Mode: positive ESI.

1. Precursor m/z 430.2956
412.3217 100
337.2521 99 C24H33O+ loss of C2H7NO3
412.2829 94 C26H38NO3+ loss of H2O
319.2416 58 C24H31+
209.1322 57 C16H17+
76.0394 49 C2H6NO2+
112.0755 39 C6H10NO+
227.1428 36 C16H19O+
213.1634 30 C16H21+
158.0809 28 C7H12NO3+
199.1479 26 C15H19+
107.0853 26 C8H11+
159.1165 23 C12H15+
157.1010 23 C12H13+
119.0854 23 C9H11+
211.1478 22 C16H19+
161.1322 22 C12H17+
145.1010 21 C11H13+
171.1164 21 C13H15+
105.0697 20 C8H9+
133.1009 20
81.0699 20 C6H9+
95.0854 19 C7H11+
84.0808 17 C5H10N+
227.1779 17
185.1321 17 C14H17+
131.0853 16 C10H11+
121.1011 15
Identity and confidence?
Composition C26H40NO4+; not identified further. Confidence 1.00. Observed at 173 s.

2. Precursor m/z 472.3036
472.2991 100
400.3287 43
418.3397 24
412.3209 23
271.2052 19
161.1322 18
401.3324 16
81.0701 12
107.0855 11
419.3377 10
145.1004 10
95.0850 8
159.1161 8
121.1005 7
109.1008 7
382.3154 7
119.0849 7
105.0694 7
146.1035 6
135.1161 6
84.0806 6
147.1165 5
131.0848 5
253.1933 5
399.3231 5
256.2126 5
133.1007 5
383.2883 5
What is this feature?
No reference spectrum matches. No formula scored well. By mass alone: 161.1322 C12H17+, 147.1165 C11H15+, 131.0848 C10H11+, 119.0849 C9H11+, 109.1008 C8H13+, 107.0855 C8H11+, 105.0694 C8H9+, 95.0850 C7H11+, 84.0806 C5H10N+, 81.0701 C6H9+. Observed at 209 s.

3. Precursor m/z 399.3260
258.2145 100
381.3158 92 C27H41O+ loss of H2O
81.0700 51 C6H9+
109.1014 47 C8H13+
145.1011 47 C11H13+
119.0854 43 C9H11+
107.0855 42 C8H11+
159.1165 40 C12H15+
95.0856 37 C7H11+
147.1168 36 C11H15+
93.0700 36 C7H9+
133.1008 33
161.1322 33 C12H17+
135.1167 32
253.1948 31 C19H25+
121.1011 31
105.0702 30 C8H9+
128.0710 28
173.1331 27 C13H17+
215.1804 27
201.1643 25 C15H21+
149.1325 23 C11H17+
131.0859 23 C10H11+
213.1647 22
199.1479 21 C15H19+
227.1800 20 C17H23+
171.1168 18 C13H15+
79.0545 17 C6H7+
Annotation?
Composition C27H43O2+; not identified further. Confidence 1.00. Observed at 203 s.

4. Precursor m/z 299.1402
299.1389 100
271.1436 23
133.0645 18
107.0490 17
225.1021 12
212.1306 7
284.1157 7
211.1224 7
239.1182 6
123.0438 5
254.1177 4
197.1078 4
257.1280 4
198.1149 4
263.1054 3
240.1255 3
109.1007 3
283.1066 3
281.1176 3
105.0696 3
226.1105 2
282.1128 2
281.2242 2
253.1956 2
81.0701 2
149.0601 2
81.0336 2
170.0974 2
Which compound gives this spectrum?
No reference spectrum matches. No formula scored well. Neutral losses: NH3 to 282.1128, CH3NO to 254.1177, C2H4O2 to 239.1182. By mass alone: 123.0438 C7H7O2+, 109.1007 C8H13+, 107.0490 C7H7O+, 105.0696 C8H9+, 81.0701 C6H9+, 81.0336 C5H5O+. Observed at 166 s.

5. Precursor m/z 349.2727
349.2729 100 C22H37O3+ (precursor)
179.1428 54 C12H19O+
123.0803 40 C8H11O+
308.1258 20
91.0541 12 C7H7+
293.2110 10 C18H29O3+ loss of C4H8
81.0700 10 C6H9+
109.0648 10 C7H9O+
119.0850 9 C9H11+
95.0854 8 C7H11+
107.0854 6 C8H11+
93.0698 6 C7H9+
275.1997 5 C18H27O2+ loss of C4H10O
79.0542 5 C6H7+
105.0697 5 C8H9+
121.1009 5
331.2626 4 C22H35O2+ loss of H2O
147.1164 4 C11H15+
109.1010 4 C8H13+
81.0334 4 C5H5O+
133.1008 3
131.0853 3 C10H11+
135.0796 3 C9H11O+
135.1163 3
161.1318 3 C12H17+
111.0799 3 C7H11O+
289.2513 3 C20H33O+ loss of C2H4O2
331.2263 3
What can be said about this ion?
[M+H]+ of C22H36O3; a weak lead is 12,15-Epoxy-13,14-dimethyleicosa-10,12,14-trienoic acid, CCCCCc1oc(C=CCCCCCCCCC(=O)O)c(C)c1C or something close to it. Confidence 0.52. Observed at 228 s.
Structure candidates for C22H36O3 [M+H]+, most likely first: 12,15-Epoxy-13,14-dimethyleicosa-10,12,14-trienoic acid, CCCCCc1oc(C=CCCCCCCCCC(=O)O)c(C)c1C 32%; not listed 68%

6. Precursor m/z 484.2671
299.2577 100 C18H35O3+
88.0392 52 C3H6NO2+
106.0497 28 C3H8NO3+
155.0102 27 C3H8O5P+
98.9840 17 H4O4P+
379.2249 15 C18H36O6P+
95.0854 13 C7H11+
71.0857 12 C5H11+
85.1011 9 C6H13+
312.2520 8 C18H34NO3+
81.0700 6 C6H9+
109.1011 5 C8H13+
83.0855 5 C6H11+
225.2212 5 C15H29O+
173.0210 4
266.2473 3
117.0540 2
123.1168 2
Best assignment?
A weak lead: LPS 15:0, C21H42NO9P, [M+H]+. Confidence 0.59. Observed at 265 s.

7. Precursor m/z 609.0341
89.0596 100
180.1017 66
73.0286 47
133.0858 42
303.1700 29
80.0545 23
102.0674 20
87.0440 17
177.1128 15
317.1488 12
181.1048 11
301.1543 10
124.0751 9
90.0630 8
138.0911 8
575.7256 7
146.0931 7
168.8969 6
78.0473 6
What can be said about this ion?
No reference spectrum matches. No formula scored well. By mass alone: 138.0911 C8H12NO+, 124.0751 C7H10NO+, 89.0596 C4H9O2+, 87.0440 C4H7O2+, 73.0286 C3H5O2+. Observed at 148 s.

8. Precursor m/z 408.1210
286.0627 100 C16H13ClNO2+
251.0938 57 C16H13NO2+•
282.1126 54 C17H16NO3+
317.0821 53 C17H16ClNO3+•
285.0559 38
390.1100 37 C20H21ClNO5+ loss of H2O
344.0678 35 C18H15ClNO4+ loss of C2H8O2
318.0885 33 C17H17ClNO3+ loss of C3H6O3
250.0857 30
330.0518 24 C17H13ClNO4+ loss of C3H10O2
273.0912 22 C19H13O2+
259.0752 22 C18H11O2+
309.0988 15 C18H15NO4+•
121.1010 14
81.0701 14 C6H9+
93.0698 12 C7H9+
236.0704 11
314.0923 11 C15H19ClO5+•
358.0842 11 C19H17ClNO4+ loss of CH6O2
72.0810 11 C4H10N+
279.1251 11 C18H17NO2+•
303.0672 11
95.0854 9 C7H11+
149.0961 9 C10H13O+
114.0916 9 C6H12NO+
331.0952 9
107.0853 8 C8H11+
119.0856 8 C9H11+
Best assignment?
C20H23ClNO6+; most likely C20H22ClNO6 as [M+H]+. No structure assigned. Confidence 0.83. Observed at 225 s.
Structure candidates for C20H22ClNO6 [M+H]+, most likely first: CCOC(=O)C1C2=COCCN2C(C)=C(C(=O)OC)C1(O)c1ccccc1Cl (in silico) 15%; not listed 85%

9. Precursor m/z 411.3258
151.0752 100 C9H11O2+
239.2561 42
191.1064 40 C12H15O2+
177.0908 29 C11H13O2+
411.3259 29 C28H43O2+ (precursor)
95.0854 26 C7H11+
257.2672 24
205.1224 23 C13H17O2+
81.0699 21 C6H9+
109.1009 17 C8H13+
93.0698 17 C7H9+
175.1117 16 C12H15O+
393.2604 12
135.0801 10 C9H11O+
107.0855 10 C8H11+
123.1166 10
135.1166 9
205.1949 9 C15H25+
238.2538 8
119.0851 7 C9H11+
83.0855 7 C6H11+
79.0543 7 C6H7+
84.0807 7
137.1330 7 C10H17+
121.1010 7
256.2635 7
105.0700 7 C8H9+
149.1334 7
Annotation?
[M+H]+ of C28H42O2; a weak lead is beta-Tocotrienol, CC(C)=CCCC(C)=CCCC(C)=CCCC1(C)CCc2c(C)c(O)cc(C)c2O1 or something close to it. Confidence 0.51. Observed at 263 s.
Structure candidates for C28H42O2 [M+H]+, most likely first: beta-Tocotrienol, CC(C)=CCCC(C)=CCCC(C)=CCCC1(C)CCc2c(C)c(O)cc(C)c2O1 23%; gamma-Tocotrienol, CC(C)=CCCC(C)=CCCC(C)=CCCC1(C)CCc2cc(O)c(C)c(C)c2O1 22%; CC(C)=CCCC(C)=CCCC(C)=CCCC1(C)CCc2c(cc(C)c(O)c2C)O1 10%; CC(C)=CCCC(C)=CCCC(C)=CCCC1(C)CCc2cc(C)c(C)c(O)c2O1 7%; CC(C)=CCCC(C)=CCCC(C)=CCCC1(C)COc2c(cc(O)c(C)c2C)C1 6%; not listed 32%

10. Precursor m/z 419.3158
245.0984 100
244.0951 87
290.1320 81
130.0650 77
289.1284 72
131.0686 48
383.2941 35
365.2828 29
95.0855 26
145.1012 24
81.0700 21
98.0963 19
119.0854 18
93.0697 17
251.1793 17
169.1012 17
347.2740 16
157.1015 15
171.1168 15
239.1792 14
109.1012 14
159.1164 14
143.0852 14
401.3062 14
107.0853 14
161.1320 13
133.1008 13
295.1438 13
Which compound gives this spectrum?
Composition C26H43O4+; not identified further. This scan alone may not settle the call. Some main peaks are unassigned, so the spectrum may be mixed. Observed at 177 s.

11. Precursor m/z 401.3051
119.0490 100 C8H7O+
105.0698 45 C8H9+
365.2821 36
383.2953 32 C26H39O2+ loss of H2O
401.3087 31 C26H41O3+ (precursor)
95.0855 29 C7H11+
91.0540 17 C7H7+
145.1009 17 C11H13+
347.2736 16 C26H35+ loss of 3 H2O
93.0698 15 C7H9+
121.1012 14
251.1799 14
107.0854 14 C8H11+
239.1792 14 C18H23+
81.0700 13 C6H9+
187.1478 13 C14H19+
159.1168 13 C12H15+
119.0855 12 C9H11+
143.0853 12 C11H11+
157.1011 11 C12H13+
161.1324 10 C12H17+
213.1635 10 C16H21+
183.1167 10 C14H15+
211.1484 10 C16H19+
197.1322 10 C15H17+
253.1934 9
169.1006 9 C13H13+
109.0645 8 C7H9O+
Which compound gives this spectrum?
[M+H]+ of C26H40O3; a weak lead is Inecalcitol, CC(CC#CC(C)(C)O)C1CCC2C(=CC=C3CC(O)CC(O)C3)CCCC21C or something close to it. Confidence 0.50. Observed at 177 s.
Structure candidates for C26H40O3 [M+H]+, most likely first: Inecalcitol, CC(CC#CC(C)(C)O)C1CCC2C(=CC=C3CC(O)CC(O)C3)CCCC21C 27%; C=C1C(=CC=C2CCCC3(C)C(=CCCCC(C)(C)O)CCC23)CC(O)CC1O 5%; not listed 68%

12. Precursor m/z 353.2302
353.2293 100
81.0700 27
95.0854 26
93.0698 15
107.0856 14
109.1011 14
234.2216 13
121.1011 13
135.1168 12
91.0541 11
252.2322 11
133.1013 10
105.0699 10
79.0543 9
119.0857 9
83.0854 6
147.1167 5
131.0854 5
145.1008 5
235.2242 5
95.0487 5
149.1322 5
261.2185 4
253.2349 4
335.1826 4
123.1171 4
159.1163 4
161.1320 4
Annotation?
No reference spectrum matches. No formula scored well. By mass alone: 161.1320 C12H17+, 159.1163 C12H15+, 149.1322 C11H17+, 147.1167 C11H15+, 145.1008 C11H13+, 131.0854 C10H11+, 119.0857 C9H11+, 109.1011 C8H13+, 107.0856 C8H11+, 105.0699 C8H9+, 95.0854 C7H11+, 95.0487 C6H7O+, 93.0698 C7H9+, 91.0541 C7H7+, 83.0854 C6H11+, 81.0700 C6H9+, 79.0543 C6H7+. Observed at 199 s.

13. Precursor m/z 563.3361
89.0596 100 C4H9O2+
133.0858 45
73.0287 28 C3H5O2+
177.1117 27 C8H17O4+
87.0441 22 C4H7O2+
102.0676 11
82.0180 10
90.0632 10
166.0903 9
460.0598 8
80.0546 7
75.0115 7
124.0797 7
86.0961 7 C5H12N+
Best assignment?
C23H51N2O13+; most likely C23H47NO13 as [M+NH4]+. No structure assigned. Confidence 0.81. Observed at 143 s.
Structure candidates for C23H47NO13 [M+NH4]+, most likely first: NC(=O)OCCOCCOCCOCCOCCOCCOCCOCCOCCOCCOCCO (in silico) 21%; not listed 79%

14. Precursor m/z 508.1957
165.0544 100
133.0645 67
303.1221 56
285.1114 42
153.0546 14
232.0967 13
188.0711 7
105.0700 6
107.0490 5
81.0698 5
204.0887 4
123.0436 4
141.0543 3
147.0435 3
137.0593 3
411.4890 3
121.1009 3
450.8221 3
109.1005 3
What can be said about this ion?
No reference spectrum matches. Ranked ion formulas (unconfirmed): C28H30NO8+ 0.72; C20H34N3O10S+ 0.10. Under C28H30NO8+: peaks explained: 303.1221 C17H19O5+, 285.1114 C17H17O4+, 232.0967 C13H14NO3+, 188.0711 C11H10NO2+, 165.0544 C9H9O3+, 153.0546 C8H9O3+, 133.0645 C9H9O+, 107.0490 C7H7O+, 105.0700 C8H9+, 81.0698 C6H9+. Observed at 170 s.

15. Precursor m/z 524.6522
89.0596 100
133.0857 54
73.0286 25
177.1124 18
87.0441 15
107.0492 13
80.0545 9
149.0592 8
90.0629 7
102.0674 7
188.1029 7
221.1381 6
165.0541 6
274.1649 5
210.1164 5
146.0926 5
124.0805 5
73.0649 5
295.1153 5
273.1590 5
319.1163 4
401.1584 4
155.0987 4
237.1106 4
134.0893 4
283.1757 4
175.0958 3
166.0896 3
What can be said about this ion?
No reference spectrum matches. No formula scored well. By mass alone: 107.0492 C7H7O+, 89.0596 C4H9O2+, 87.0441 C4H7O2+, 73.0286 C3H5O2+. Observed at 139 s.

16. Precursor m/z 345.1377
201.0462 100 C13H10Cl+
260.0374 41
166.0774 27 C13H10+•
214.0314 13
165.0698 9 C13H9+
244.0423 8
242.0269 8
176.0164 7
194.0271 6
112.0756 6 C6H10NO+
86.0965 6 C5H12N+
198.0375 4
84.0808 4
190.0311 3
133.0645 3
152.1068 3
183.0806 3
202.0833 3
95.0490 3
218.0264 3
186.0362 3
83.0854 3
242.2079 2
327.1172 2
123.0432 2
81.0335 2
93.0700 2
Which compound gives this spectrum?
[M+H]+ of C19H21ClN2O2; best candidate, uncertain: De(carboxymethoxy) cetirizine acetic acid, O=C(O)CN1CCN(C(c2ccccc2)c2ccc(Cl)cc2)CC1. This scan alone may not settle the call. Confidence 0.52. Observed at 162 s.
Structure candidates for C19H21ClN2O2 [M+H]+, most likely first: De(carboxymethoxy) cetirizine acetic acid, O=C(O)CN1CCN(C(c2ccccc2)c2ccc(Cl)cc2)CC1 52%; not listed 48%

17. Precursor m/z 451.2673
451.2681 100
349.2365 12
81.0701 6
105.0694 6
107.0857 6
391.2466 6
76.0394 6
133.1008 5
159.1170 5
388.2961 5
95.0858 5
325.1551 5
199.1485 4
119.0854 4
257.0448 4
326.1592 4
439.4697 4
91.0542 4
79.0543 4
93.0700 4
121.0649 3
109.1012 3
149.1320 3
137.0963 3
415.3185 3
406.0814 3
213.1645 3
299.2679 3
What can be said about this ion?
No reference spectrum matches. No formula scored well. Neutral losses: C2H4O2 to 391.2466. By mass alone: 159.1170 C12H15+, 149.1320 C11H17+, 137.0963 C9H13O+, 121.0649 C8H9O+, 119.0854 C9H11+, 109.1012 C8H13+, 107.0857 C8H11+, 105.0694 C8H9+, 95.0858 C7H11+, 93.0700 C7H9+, 91.0542 C7H7+, 81.0701 C6H9+, 79.0543 C6H7+, 76.0394 C2H6NO2+. Observed at 173 s.

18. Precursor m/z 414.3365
414.3373 100 C27H44NO2+ (precursor)
273.2213 19 C19H29O+
161.1324 10 C12H17+
396.3275 8
253.1954 8 C19H25+
385.3098 7 C26H41O2+ loss of CH3N
255.2111 6 C19H27+
159.1167 6 C12H15+
157.1009 5 C12H13+
147.1164 5 C11H15+
131.0852 5 C10H11+
271.2049 5 C19H27O+
149.0962 5 C10H13O+
70.0654 5 C4H8N+
145.1008 4 C11H13+
121.1013 4
93.0701 4 C7H9+
133.1013 4
107.0855 4 C8H11+
109.1011 3 C8H13+
119.0857 3 C9H11+
163.1118 3 C11H15O+
126.1277 3 C8H16N+
84.0810 3 C5H10N+
105.0699 2 C8H9+
81.0702 2 C6H9+
76.0395 2 C2H6NO2+
135.1165 2
What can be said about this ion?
C27H44NO2+; most likely C27H43NO2 as [M+H]+. No structure assigned. Confidence 0.84. Observed at 191 s.
Structure candidates for C27H43NO2 [M+H]+, most likely first: Solasodine, CC1CCC2(NC1)OC1CC3C4CC=C5CC(O)CCC5(C)C4CCC3(C)C1C2C 30%; CC1CCC2(NC1)OC1CC3C4CCC5CCC=C(O)C5(C)C4CCC3(C)C1C2C 5%; not listed 65%

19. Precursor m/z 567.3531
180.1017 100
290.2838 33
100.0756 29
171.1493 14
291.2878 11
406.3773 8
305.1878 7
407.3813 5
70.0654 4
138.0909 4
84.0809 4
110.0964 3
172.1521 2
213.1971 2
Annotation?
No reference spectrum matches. No formula scored well. By mass alone: 171.1493 C9H19N2O+, 100.0756 C5H10NO+. Observed at 193 s.

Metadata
The study covers: Homo sapiens, Solanum lycopersicum
MS platform: Q Exactive
Extract: 70/30 methanol/water, SPE
Material: mixture of extracts
Method: C18-RTshift chromatography, positive mode, Q Exactive
Group: mixture percent fecal 1_fecal 2_tomato_serum: 40_20_20_20
Study: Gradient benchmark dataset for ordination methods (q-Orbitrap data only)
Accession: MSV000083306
